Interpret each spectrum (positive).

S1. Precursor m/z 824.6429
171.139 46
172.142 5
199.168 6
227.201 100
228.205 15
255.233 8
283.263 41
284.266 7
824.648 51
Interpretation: Likely formula C44H86O12 ([M+NH4]+, ion C44H90NO12+). Confidence 0.78. Retention time: 7.9 min.
Chance of each structure for C44H86O12 [M+NH4]+: CCCCCCCCCCCCCC(=O)OCCOCCOCCOCCOCCOCCOCCOCCOCCOC(=O)CCCCCCCCCCC (in silico) 0.19 | other 0.81

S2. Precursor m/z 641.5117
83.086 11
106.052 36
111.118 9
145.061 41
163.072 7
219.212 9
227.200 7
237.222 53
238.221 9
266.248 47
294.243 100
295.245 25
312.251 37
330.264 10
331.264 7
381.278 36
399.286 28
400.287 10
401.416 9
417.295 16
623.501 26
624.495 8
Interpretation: Assigned ions: 294.243 C18H32NO2+, 237.222 C16H29O+. Likely formula C36H68N2O7 ([M+H]+, ion C36H69N2O7+). Confidence 0.97. Retention time: 8.3 min.
Chance of each structure for C36H68N2O7 [M+H]+: Topostin D (D640), CCCCCCCCCCCCCC(CC(=O)NCC(=O)NC(CO)C(=O)O)OC(=O)CCCCCCCCCCCC(C)C 0.21 | CC(C)CCCCCCCCCCCC(=O)OC(CCCCCCCCCCC(C)C)CC(=O)NCC(=O)NC(CO)C(=O)O 0.20 | NAGlySer 15:0/16:0, CCCCCCCCCCCCCCC(=O)OC(CCCCCCCC)CCCCCCC(=O)NCC(=O)NC(CO)C(=O)O 0.13 | other 0.46

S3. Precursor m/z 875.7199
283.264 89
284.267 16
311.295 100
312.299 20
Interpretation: Peaks explained: 311.295 C20H39O2+, 283.264 C18H35O2+. Tentatively CCCCCCCCCCCCCCCCCC(=O)OCCOCCOCCOCCOCCOCCOCCOCCOC(=O)CCCCCCCCCCCCCCC or a related isomer (C50H98O11, [M+H]+). Confidence 0.51. Retention time: 9.1 min.
Chance of each structure for C50H98O11 [M+H]+: CCCCCCCCCCCCCCCCCC(=O)OCCOCCOCCOCCOCCOCCOCCOCCOC(=O)CCCCCCCCCCCCCCC 0.40 | other 0.60

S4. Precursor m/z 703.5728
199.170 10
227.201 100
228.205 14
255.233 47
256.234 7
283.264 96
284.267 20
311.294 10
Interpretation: Fragments: 283.264 C18H35O2+, 227.201 C14H27O2+. Likely CCCCCCCCCCCCCCCC(=O)OCCOCCOCCOCCOCCOCCOC(=O)CCCCCCCCCCC or a close isomer (C40H78O9, [M+H]+). Confidence 0.72. Retention time: 9.1 min.

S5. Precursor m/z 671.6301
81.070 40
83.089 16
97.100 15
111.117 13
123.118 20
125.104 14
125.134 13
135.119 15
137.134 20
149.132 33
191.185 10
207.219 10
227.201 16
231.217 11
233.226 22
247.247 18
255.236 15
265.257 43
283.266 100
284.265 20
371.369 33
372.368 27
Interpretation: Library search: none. Formula: undetermined. Fragments with one fitting formula: 111.117 C8H15+, 81.070 C6H9+. Retention time: 9.2 min.

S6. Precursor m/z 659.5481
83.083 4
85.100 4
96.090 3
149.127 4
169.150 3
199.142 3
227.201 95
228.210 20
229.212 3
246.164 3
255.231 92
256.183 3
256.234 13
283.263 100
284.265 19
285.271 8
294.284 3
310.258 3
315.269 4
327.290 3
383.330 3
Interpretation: Likely CCCCCCCCCCCCCCCC(=O)OCCOCCOCCOCCOCCOC(=O)CCCCCCCCCCC or a close isomer (C38H74O8, [M+H]+). Confidence 0.71. Retention time: 9.2 min.

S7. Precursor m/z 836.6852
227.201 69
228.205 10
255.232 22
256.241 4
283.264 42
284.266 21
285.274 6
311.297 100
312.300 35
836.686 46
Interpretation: Assigned ions: 283.264 C18H35O2+, 255.232 C16H31O2+, 227.201 C14H27O2+. Tentative composition C46H94NO11+. Retention time: 9.4 min.

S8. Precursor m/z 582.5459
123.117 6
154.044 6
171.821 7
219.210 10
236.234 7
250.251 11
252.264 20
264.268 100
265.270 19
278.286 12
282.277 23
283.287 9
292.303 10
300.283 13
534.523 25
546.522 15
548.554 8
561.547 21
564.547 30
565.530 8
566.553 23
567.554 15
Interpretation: Main product ions: 534.523 C35H68NO2+, 264.268 C18H34N+, 123.117 C9H15+. Likely formula C36H71NO4 ([M+H]+, ion C36H72NO4+). Retention time: 9.4 min.

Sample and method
Species: Homo sapiens
Mass spectrometer: maXis
Preparation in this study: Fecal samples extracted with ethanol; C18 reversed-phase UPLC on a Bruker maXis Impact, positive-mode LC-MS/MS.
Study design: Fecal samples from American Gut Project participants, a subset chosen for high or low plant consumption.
Material: feces
Method: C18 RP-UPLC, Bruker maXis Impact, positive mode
Extract: ethanol
Data set: AGP high/low plant consumption subset
Tags: fecal, human
Accession: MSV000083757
